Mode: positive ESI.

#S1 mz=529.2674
125.071/5.0 C6H9N2O+
130.064/33.0 C9H8N+
131.075/5.0
154.064/3.1
159.092/4.3 C10H11N2+
174.040/4.2 C6H8NO5+
186.050/4.5 C6H8N3O4+
199.041/3.4
209.104/3.5
210.126/4.9 C15H16N+
215.120/4.1
225.092/3.7
227.117/100.0 C14H15N2O+
228.119/11.1
228.174/3.5
229.152/24.2
229.182/3.4
231.167/3.1
245.115/3.3
255.112/90.5 C15H15N2O2+
256.115/27.7
261.125/3.1
268.139/3.7
283.107/68.8 C16H15N2O3+
284.116/6.6 C19H14N3+
286.149/4.5
324.994/3.7
367.123/3.3
372.103/3.4
373.214/4.7
380.162/11.4 C26H22NO2+
420.889/3.8
436.114/4.1
438.847/3.4
444.860/3.7
527.303/5.4
What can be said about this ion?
Ion formula probably C27H37N4O7+. Another ion of the same compound would help confirm this. (p = 0.64). Retention 3.0 min.

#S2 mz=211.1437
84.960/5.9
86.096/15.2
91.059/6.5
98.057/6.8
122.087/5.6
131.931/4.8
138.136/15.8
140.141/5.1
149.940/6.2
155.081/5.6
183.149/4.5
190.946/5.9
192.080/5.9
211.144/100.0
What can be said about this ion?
Likely formula C11H18N2O2 ([M+H]+, ion C11H19N2O2+). Retention 3.0 min.

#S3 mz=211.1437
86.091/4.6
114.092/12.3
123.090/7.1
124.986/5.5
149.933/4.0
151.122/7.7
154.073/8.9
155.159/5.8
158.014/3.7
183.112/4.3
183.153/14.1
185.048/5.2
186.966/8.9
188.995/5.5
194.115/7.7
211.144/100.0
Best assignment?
Ion formula C11H19N2O2+; adduct and structure open. Retention 3.0 min.

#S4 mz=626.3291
116.070/33.6 C5H10NO2+
160.049/9.3 C8H6N3O+
178.013/4.0
178.060/28.7 C8H8N3O2+
179.063/5.7
183.147/53.7
188.046/11.6 C9H6N3O2+
191.031/4.0
206.056/40.6 C9H8N3O3+
207.057/8.4
211.142/59.7
212.146/6.5
229.155/6.4 C11H21N2O3+
273.134/63.8
274.136/9.1
301.129/65.4
302.132/17.3
307.135/5.1 C9H19N6O6+
326.207/100.0
327.213/4.4
369.192/5.6
398.182/46.7 C20H24N5O4+
399.185/19.1
414.991/4.3
457.223/4.3 C26H33O7+
476.050/3.6
482.225/3.9
511.224/5.0
511.267/21.3
512.282/3.6
555.040/4.2
588.965/4.7
622.815/3.9
623.033/19.1
624.233/3.9
626.323/4.8 precursor
Which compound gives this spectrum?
Likely formula C31H43N7O7 ([M+H]+, ion C31H44N7O7+). (p = 0.81). Retention 3.1 min.

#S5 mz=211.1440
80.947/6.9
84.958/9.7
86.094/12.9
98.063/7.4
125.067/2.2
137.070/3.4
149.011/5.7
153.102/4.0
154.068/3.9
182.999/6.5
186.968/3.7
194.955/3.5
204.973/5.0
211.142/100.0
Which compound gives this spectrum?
Likely formula C11H18N2O2 ([M+H]+, ion C11H19N2O2+). Retention 3.6 min.

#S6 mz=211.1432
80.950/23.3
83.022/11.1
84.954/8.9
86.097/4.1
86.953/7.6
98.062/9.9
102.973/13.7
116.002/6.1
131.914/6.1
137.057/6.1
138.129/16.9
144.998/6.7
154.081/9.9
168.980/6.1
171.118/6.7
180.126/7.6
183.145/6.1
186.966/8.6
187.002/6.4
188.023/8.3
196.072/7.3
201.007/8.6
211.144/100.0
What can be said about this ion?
Ion formula C11H19N2O2+; adduct and structure open. This scan alone may not settle the call. Retention 3.6 min.

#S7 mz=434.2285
110.099/5.5
120.970/5.5
123.106/2.8
133.055/6.5
177.012/3.3
184.025/7.8
195.051/8.0
195.164/6.8
223.991/7.3 C3H8NNaO7P+
238.902/8.3
260.901/6.0
275.201/5.5
289.170/3.8
316.299/6.0
331.164/5.0
336.141/12.3
343.103/5.5
343.942/4.3
373.179/17.6
377.051/6.3
379.008/7.5
382.954/3.5
389.116/4.3
391.185/100.0 C16H33NaO7P+ (C2H5N lost)
392.186/8.5
392.898/3.8
Identity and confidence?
Likely the lipid LPE 13:0 (C18H38NO7P, [M+Na]+). (p = 0.75). Retention 3.7 min.

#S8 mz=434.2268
81.022/9.5
90.975/5.7
113.130/5.2
120.966/7.0
130.066/6.2 C9H8N+
133.061/7.2
133.082/6.2
133.970/3.5
134.922/4.0
183.993/4.7
194.896/5.2
194.999/3.0
230.985/5.2
246.122/6.0 C9H22NNaO3P+
255.953/6.7
259.931/6.5
271.222/13.7
277.881/4.5
306.894/6.2
308.917/7.7
324.038/5.5
331.120/3.5
336.054/7.7
347.047/4.7
354.875/5.5
364.958/6.0
373.098/6.7
373.174/13.2 C16H31NaO6P+ (C2H7NO lost)
382.149/4.2
391.143/11.7
391.184/100.0 C16H33NaO7P+ (C2H5N lost)
392.012/7.7
392.187/8.0
407.050/5.2
407.153/3.7
434.226/51.4 precursor
Annotation?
Likely the lipid LPE 13:0 (C18H38NO7P, [M+Na]+). (p = 0.75). Retention 3.7 min.

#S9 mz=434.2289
82.947/3.6
111.116/3.6
112.909/4.8
136.934/2.7
145.997/3.8
160.976/3.0
164.005/5.6
172.951/2.9
194.998/5.9
201.924/3.3
205.007/2.5
211.136/3.4
212.982/4.0
225.097/2.7
225.887/3.0
253.882/3.3
270.919/2.5
271.229/13.7
272.227/3.7
272.865/2.5
280.794/3.1
282.894/4.0
302.173/2.7
314.998/4.1
373.172/18.8 C16H31NaO6P+ (C2H7NO lost)
373.235/3.1
375.022/3.3
386.164/3.3
391.185/100.0 C16H33NaO7P+ (C2H5N lost)
392.167/5.7
392.205/5.9
412.844/3.0
416.210/4.1
423.378/3.3
426.166/5.2
434.227/63.9 precursor
Best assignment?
Likely the lipid LPE 13:0 (C18H38NO7P, [M+Na]+). (p = 0.75). Retention 3.7 min.

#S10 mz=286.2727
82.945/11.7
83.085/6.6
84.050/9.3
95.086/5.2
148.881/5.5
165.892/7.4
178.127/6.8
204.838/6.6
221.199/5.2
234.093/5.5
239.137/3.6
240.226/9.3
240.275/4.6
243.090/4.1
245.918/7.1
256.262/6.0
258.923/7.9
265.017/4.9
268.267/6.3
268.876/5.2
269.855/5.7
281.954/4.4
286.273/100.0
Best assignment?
Ion formula C17H36NO2+; adduct and structure open. This scan alone may not settle the call. Retention 4.0 min.

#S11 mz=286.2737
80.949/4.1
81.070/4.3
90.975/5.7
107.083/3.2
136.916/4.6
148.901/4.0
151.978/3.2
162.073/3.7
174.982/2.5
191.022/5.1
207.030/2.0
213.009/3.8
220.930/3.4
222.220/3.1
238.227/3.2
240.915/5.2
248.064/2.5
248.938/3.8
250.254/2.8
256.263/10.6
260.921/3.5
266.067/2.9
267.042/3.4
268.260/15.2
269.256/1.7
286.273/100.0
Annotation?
Likely formula C17H35NO2 ([M+H]+, ion C17H36NO2+). Retention 4.0 min.

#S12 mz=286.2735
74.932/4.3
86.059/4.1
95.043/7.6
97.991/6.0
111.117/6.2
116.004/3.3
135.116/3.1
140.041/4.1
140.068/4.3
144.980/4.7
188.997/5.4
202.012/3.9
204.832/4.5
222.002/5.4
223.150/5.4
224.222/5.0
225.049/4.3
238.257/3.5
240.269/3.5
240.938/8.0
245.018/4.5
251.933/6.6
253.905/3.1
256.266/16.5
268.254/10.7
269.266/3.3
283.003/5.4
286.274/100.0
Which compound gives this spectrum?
Ion formula probably C17H36NO2+. Retention 4.0 min.

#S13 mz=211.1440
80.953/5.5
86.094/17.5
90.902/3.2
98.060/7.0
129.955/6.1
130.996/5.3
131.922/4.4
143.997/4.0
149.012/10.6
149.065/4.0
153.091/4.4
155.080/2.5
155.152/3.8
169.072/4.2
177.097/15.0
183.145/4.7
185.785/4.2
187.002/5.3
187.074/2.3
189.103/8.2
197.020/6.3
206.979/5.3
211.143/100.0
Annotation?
Likely formula C11H18N2O2 ([M+H]+, ion C11H19N2O2+). Retention 4.1 min.

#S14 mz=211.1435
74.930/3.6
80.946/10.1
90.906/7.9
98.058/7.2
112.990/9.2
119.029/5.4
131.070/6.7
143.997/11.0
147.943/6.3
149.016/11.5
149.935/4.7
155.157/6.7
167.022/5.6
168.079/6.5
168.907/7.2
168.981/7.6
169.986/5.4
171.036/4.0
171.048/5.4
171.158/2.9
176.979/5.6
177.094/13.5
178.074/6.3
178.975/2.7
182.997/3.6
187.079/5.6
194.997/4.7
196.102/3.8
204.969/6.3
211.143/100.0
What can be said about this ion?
Ion formula probably C11H19N2O2+. Retention 4.1 min.

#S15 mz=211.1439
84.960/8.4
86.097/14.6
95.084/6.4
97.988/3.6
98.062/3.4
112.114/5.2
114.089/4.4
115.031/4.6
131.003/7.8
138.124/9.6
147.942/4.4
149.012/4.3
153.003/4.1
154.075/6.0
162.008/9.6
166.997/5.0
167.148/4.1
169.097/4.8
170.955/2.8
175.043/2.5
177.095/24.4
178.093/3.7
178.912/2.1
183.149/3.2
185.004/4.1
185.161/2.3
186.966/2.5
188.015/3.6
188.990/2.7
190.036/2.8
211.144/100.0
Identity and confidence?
Ion formula probably C11H19N2O2+. Retention 4.1 min.

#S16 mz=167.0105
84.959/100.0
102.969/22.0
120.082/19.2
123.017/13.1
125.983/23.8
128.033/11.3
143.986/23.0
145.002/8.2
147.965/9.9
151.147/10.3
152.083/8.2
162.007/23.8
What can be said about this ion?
Reads as inorganic or metal-containing ion. (p = 0.80). Retention 4.3 min.

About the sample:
Source given for the study: Homo sapiens
Instrument: maXis
Extract: SPE, 100% methanol elution
Strain: Prevotella denticola F0289, Oral Taxon 291
Material: culture supernatant
Method: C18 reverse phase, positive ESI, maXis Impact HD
Setting: anaerobic
Medium: tryptic soy broth
Title: HMP cultures full set
